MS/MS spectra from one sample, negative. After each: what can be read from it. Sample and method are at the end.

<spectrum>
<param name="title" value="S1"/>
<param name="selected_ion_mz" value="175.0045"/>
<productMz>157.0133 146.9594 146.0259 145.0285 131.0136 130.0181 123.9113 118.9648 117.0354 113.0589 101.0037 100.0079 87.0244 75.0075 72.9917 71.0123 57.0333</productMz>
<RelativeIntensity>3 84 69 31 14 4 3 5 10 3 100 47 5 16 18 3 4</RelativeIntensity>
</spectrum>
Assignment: Precursor loses CO2 to 131.0136, C2H2O3 to 101.0037. Elutes at 230 s. Collision energy 30.

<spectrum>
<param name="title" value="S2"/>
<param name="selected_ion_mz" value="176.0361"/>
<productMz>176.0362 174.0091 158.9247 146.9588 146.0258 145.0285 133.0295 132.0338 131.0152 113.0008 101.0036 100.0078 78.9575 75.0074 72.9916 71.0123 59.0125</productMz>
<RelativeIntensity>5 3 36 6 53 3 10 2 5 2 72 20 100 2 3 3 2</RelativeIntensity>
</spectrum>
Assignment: Precursor loses HNCO to 133.0295, C2H5NO2 to 101.0036. Elutes at 166 s. Collision energy 30.

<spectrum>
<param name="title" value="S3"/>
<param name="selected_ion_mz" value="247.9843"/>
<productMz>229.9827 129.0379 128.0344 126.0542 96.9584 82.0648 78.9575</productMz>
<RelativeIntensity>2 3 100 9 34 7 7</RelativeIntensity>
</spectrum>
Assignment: Reads as inorganic or metal-containing ion. Estimated probability 0.80. Elutes at 118 s. Collision energy 30.

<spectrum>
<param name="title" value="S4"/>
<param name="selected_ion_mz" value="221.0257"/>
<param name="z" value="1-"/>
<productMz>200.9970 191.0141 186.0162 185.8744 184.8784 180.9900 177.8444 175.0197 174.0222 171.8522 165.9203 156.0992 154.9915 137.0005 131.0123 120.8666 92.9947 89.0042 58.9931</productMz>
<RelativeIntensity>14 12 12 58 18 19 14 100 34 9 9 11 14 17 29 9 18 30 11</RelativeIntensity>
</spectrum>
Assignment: Precursor loses CH2O to 191.0141, CH2O2 to 175.0197. Elutes at 485 s. Collision energy 30.

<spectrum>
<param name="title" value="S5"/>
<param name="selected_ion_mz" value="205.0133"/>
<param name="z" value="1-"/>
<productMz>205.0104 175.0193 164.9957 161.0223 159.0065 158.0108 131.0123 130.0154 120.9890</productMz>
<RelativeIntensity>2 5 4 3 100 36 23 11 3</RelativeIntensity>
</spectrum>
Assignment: Precursor loses CH2O2 to 159.0065, C2H2O3 to 131.0123. Ranked ion formulas (unconfirmed): C4H6N4O4P- (score 0.51, explains 65%). Elutes at 427 s. Collision energy 30.

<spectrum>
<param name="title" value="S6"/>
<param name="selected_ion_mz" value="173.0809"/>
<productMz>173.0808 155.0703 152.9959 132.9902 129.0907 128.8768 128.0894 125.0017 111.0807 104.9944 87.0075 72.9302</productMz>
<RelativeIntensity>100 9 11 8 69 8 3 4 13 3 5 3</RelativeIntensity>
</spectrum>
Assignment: Precursor loses H2O to 155.0703, CO2 to 129.0907. Elutes at 555 s. Collision energy 30.

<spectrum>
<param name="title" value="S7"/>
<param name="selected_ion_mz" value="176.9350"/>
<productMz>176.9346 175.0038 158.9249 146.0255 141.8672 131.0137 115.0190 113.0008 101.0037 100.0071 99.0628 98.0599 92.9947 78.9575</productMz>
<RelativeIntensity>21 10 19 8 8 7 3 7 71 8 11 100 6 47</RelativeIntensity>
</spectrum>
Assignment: Precursor loses H3PO4 to 78.9575. Elutes at 337 s. Collision energy 30.

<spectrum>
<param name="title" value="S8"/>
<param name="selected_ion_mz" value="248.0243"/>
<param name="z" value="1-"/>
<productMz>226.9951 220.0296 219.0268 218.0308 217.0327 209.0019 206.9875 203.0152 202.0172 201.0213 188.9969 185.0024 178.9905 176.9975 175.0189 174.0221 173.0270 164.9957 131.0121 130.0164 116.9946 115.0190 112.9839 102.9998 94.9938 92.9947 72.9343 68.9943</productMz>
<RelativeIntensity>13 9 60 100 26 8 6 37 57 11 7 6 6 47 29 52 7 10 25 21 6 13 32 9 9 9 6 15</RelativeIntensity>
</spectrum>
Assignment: Precursor loses CH2O2 to 202.0172, C2H2O3 to 174.0221. Elutes at 569 s. Collision energy 30.

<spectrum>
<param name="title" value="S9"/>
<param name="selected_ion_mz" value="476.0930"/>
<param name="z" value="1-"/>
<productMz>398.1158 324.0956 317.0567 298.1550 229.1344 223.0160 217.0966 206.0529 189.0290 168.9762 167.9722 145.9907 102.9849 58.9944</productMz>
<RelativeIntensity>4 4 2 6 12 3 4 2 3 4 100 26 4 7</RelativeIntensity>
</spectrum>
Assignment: Not annotated. Elutes at 608 s. Collision energy 30.

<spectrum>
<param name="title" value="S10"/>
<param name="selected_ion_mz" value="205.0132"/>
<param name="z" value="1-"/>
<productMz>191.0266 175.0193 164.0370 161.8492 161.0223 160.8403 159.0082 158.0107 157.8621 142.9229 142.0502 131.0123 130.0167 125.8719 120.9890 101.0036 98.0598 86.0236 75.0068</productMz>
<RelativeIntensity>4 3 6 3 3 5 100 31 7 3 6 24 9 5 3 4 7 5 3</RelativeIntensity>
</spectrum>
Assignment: Precursor loses C2H2O3 to 131.0123. Elutes at 324 s. Collision energy 30.

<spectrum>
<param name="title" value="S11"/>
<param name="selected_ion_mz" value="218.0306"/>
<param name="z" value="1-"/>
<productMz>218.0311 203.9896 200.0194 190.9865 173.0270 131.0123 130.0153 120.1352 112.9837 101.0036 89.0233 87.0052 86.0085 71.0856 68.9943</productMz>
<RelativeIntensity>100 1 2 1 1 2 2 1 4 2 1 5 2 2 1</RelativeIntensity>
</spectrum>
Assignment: Precursor loses H2O to 200.0194. Elutes at 345 s. Collision energy 30.

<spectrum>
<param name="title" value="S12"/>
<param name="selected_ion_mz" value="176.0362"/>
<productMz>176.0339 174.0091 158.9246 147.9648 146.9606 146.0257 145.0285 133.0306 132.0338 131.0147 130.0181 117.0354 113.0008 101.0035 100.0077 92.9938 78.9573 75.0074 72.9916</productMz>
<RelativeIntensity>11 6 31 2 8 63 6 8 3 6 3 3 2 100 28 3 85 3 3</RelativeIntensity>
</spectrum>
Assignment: Precursor loses CH2O to 146.0257, C2H5NO2 to 101.0035. Elutes at 198 s. Collision energy 30.

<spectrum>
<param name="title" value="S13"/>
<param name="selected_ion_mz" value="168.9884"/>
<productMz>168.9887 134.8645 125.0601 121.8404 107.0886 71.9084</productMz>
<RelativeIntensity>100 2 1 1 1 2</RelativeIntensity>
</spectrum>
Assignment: Reads as inorganic or metal-containing ion. Estimated probability 0.65. Elutes at 440 s. Collision energy 30.

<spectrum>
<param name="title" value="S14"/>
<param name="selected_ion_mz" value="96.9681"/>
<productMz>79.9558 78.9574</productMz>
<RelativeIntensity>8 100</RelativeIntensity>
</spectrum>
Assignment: Reads as inorganic or metal-containing ion. Estimated probability 0.65. Elutes at 398 s. Collision energy 30.

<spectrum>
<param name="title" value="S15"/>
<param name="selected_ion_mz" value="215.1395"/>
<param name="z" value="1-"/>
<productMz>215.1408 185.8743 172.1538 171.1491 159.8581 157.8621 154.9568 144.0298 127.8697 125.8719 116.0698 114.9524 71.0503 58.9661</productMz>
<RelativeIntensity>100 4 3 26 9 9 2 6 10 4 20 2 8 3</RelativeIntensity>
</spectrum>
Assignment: Precursor loses CO2 to 171.1491. Elutes at 205 s. Collision energy 30.

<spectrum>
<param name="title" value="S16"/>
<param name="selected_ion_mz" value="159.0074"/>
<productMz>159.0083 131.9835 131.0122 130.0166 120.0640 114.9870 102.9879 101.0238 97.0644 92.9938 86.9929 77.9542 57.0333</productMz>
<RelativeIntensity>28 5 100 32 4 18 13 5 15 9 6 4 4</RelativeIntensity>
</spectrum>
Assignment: C9H3O3-; most likely C9H4O3 as [M-H]-. No structure assigned. Estimated probability 0.83. Elutes at 570 s. Collision energy 30.

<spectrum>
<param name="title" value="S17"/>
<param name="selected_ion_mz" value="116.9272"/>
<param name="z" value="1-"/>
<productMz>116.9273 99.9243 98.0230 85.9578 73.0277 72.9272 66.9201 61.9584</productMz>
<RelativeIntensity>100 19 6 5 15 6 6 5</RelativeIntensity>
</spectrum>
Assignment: Reads as inorganic or metal-containing ion. Estimated probability 0.65. Elutes at 220 s. Collision energy 30.

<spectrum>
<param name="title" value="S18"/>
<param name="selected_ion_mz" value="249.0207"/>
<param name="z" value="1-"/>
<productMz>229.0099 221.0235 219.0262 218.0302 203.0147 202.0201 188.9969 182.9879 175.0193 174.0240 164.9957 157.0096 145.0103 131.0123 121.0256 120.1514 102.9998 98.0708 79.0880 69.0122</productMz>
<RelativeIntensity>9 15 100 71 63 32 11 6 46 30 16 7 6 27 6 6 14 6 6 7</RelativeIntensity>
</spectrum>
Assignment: Precursor loses CO to 221.0235, CH2O2 to 203.0147, C2H2O3 to 175.0193. Elutes at 531 s. Collision energy 30.

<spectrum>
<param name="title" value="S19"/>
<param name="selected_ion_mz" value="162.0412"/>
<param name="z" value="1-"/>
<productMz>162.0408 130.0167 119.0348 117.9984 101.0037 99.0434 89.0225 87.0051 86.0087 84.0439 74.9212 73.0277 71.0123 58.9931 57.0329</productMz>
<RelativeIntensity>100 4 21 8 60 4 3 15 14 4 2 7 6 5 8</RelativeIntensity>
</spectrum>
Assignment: Probably not a sample metabolite as such: magnesium adduct ion, MgC7H8NO2-. Estimated probability 0.62. Elutes at 152 s. Collision energy 30.

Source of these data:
Species: Homo sapiens
Instrument: Agilent 6545 QTOF
Strain: MDA-MB-231
Material: breast cancer cells
Extract: 80% methanol
Genotype: KDM2B knockdown (shKDM2B)
This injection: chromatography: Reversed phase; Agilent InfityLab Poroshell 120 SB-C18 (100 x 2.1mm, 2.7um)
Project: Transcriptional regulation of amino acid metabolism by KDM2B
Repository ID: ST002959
